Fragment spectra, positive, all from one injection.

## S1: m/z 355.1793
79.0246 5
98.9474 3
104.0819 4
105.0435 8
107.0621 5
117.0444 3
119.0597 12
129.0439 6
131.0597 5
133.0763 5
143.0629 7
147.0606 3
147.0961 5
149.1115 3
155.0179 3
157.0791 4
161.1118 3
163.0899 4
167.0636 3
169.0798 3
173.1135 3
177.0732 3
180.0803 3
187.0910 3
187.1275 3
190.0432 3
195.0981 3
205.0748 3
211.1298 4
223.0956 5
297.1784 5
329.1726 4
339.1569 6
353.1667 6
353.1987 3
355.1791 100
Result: By mass alone: 117.0444 C7H5N2+, 104.0819 C3H10N3O+. Observed at 302 s.

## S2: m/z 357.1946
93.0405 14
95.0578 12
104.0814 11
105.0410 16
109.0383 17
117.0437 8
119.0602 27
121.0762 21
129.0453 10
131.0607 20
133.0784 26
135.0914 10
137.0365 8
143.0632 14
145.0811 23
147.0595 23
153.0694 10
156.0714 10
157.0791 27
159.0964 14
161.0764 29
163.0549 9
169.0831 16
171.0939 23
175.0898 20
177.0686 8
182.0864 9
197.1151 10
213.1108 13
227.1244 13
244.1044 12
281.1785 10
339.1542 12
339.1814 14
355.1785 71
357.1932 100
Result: By mass alone: 131.0607 C8H7N2+, 129.0453 C8H5N2+, 121.0762 C7H9N2+, 119.0602 C7H7N2+, 104.0814 C3H10N3O+. Observed at 294 s.

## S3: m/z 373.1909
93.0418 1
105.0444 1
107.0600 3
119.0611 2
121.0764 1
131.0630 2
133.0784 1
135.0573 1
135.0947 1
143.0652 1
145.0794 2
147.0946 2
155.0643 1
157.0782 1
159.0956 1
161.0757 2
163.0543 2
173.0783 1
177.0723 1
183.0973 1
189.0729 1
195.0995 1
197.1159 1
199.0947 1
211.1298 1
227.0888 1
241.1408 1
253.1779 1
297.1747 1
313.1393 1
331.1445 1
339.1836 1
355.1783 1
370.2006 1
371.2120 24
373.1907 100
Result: By mass alone: 121.0764 C7H9N2+, 107.0600 C6H7N2+, 105.0444 C6H5N2+. Observed at 283 s.

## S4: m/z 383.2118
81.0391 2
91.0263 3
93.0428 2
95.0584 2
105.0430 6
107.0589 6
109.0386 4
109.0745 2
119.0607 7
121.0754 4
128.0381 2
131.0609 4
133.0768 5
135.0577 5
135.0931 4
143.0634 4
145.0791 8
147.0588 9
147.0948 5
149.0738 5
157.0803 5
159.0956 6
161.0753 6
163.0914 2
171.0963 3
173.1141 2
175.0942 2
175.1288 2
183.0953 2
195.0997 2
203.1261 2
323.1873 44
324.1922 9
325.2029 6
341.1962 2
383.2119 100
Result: By mass alone: 131.0609 C8H7N2+, 119.0607 C7H7N2+. Observed at 299 s.

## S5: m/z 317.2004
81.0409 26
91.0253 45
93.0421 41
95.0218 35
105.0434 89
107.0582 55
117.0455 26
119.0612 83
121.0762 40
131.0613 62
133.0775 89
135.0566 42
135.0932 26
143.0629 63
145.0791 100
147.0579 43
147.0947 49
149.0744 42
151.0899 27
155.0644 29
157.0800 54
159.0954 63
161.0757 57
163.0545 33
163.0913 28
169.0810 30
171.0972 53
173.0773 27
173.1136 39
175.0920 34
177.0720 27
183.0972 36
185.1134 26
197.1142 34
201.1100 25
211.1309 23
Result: By mass alone: 163.0545 C13H7+, 121.0762 C7H9N2+. Observed at 303 s.

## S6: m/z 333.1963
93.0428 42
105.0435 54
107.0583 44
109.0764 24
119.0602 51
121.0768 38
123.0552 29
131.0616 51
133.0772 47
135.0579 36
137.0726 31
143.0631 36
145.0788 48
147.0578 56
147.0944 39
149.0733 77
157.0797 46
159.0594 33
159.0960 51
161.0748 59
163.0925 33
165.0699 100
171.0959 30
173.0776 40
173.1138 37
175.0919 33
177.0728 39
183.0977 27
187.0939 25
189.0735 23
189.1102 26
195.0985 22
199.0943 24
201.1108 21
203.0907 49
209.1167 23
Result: By mass alone: 123.0552 C6H7N2O+, 119.0602 C7H7N2+, 109.0764 C6H9N2+. Observed at 296 s.

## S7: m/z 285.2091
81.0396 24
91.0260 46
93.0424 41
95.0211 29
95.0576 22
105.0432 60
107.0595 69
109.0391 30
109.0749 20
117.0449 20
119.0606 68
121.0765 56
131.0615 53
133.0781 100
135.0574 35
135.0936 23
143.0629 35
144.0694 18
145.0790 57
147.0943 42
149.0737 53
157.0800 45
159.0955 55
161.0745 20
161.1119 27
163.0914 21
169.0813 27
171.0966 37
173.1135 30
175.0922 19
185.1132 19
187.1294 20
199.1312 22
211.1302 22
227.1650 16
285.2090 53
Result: By mass alone: 121.0765 C7H9N2+, 119.0606 C7H7N2+, 117.0449 C7H5N2+. Observed at 294 s.

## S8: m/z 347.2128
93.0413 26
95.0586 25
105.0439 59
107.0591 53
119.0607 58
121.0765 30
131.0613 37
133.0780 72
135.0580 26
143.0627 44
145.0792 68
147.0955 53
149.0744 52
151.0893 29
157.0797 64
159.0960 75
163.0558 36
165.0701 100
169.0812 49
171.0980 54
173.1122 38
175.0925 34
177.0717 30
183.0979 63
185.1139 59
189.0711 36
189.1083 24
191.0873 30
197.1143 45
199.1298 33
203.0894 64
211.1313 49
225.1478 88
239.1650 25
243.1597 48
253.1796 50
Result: By mass alone: 121.0765 C7H9N2+, 119.0607 C7H7N2+. Observed at 304 s.

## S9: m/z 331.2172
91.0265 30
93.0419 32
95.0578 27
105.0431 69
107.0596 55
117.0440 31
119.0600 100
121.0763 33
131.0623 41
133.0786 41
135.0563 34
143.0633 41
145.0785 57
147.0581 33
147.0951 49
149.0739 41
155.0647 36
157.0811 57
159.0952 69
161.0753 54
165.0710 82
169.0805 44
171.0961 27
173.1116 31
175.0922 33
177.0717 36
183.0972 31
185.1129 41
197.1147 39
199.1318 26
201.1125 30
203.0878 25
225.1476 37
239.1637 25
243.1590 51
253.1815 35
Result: By mass alone: 121.0763 C7H9N2+, 119.0600 C7H7N2+. Observed at 306 s.

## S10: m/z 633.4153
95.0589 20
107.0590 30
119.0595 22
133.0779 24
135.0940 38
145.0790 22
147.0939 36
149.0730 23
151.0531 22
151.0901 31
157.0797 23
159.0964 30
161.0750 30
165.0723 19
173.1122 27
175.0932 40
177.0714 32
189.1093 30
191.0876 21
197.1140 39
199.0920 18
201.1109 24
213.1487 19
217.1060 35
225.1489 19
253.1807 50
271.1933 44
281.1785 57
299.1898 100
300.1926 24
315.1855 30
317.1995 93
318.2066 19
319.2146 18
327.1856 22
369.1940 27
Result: Tentative composition C40H57O6+. This ion alone may not settle the call. Some main peaks are unassigned, so the spectrum may be mixed. Observed at 293 s.

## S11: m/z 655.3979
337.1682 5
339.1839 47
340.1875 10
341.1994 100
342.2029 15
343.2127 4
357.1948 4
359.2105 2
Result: Tentative composition C40H56NaO6+. Some main peaks are unassigned, so the spectrum may be mixed. Observed at 272 s.

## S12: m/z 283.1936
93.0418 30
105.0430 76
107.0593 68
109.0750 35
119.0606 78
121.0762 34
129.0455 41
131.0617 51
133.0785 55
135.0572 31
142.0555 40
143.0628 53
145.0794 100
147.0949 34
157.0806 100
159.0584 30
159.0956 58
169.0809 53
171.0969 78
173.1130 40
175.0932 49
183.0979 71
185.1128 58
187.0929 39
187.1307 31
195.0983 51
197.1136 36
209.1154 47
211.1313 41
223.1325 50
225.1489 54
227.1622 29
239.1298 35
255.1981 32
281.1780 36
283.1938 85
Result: Precursor loses CO to 255.1981. By mass alone: 121.0762 C7H9N2+, 119.0606 C7H7N2+. Observed at 284 s.

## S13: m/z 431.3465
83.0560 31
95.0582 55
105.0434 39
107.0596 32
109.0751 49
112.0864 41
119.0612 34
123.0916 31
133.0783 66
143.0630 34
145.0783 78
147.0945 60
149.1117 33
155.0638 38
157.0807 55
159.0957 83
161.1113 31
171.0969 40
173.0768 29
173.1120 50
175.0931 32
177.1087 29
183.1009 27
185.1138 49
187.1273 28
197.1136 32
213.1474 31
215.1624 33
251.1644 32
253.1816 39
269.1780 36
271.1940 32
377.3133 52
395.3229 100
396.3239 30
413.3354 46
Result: Precursor loses H2O to 413.3354, 3 H2O to 377.3133. By mass alone: 123.0916 C7H11N2+, 112.0864 C5H10N3+. Observed at 296 s.

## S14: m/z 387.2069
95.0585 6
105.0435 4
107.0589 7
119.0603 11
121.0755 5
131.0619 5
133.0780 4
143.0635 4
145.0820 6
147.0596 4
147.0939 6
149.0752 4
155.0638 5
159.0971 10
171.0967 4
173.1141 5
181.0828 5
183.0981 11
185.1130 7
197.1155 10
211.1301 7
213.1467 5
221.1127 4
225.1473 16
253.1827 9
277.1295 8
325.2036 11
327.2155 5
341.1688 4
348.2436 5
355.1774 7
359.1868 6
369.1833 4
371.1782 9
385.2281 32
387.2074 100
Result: By mass alone: 121.0755 C7H9N2+, 119.0603 C7H7N2+. Observed at 305 s.

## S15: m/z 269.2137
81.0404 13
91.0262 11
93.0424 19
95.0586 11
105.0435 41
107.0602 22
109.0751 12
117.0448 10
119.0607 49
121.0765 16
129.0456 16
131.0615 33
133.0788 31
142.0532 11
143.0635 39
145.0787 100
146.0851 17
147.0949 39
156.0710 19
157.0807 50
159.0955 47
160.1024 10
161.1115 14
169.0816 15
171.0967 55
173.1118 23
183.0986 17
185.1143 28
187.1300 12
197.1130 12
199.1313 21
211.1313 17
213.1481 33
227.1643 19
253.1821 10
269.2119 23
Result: Unknown. Observed at 290 s.

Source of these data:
Organism or sample type: Sarcophyton glaucum
Acquired on: maXis
This injection: setting: marine, 5-30 m depth; extract: dichloromethane-methanol (1:1); method: C18 reverse phase, ESI positive, maXis; material: soft coral, dried
Data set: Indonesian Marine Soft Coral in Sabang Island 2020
